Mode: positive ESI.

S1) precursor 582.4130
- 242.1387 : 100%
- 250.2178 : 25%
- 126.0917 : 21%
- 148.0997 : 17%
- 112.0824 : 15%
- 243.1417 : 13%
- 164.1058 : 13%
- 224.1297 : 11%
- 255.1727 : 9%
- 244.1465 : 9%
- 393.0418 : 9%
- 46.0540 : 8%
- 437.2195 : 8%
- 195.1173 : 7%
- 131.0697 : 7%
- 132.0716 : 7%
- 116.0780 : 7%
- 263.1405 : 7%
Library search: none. No formula scored well. Small ions: 126.0917 C7H12NO+. Retention time: 5.9 min.

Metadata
Study organism: Porites
Mass spectrometer: maXis
Method: maXis QTOF
Study: Coral Interface Metabolomics
Repository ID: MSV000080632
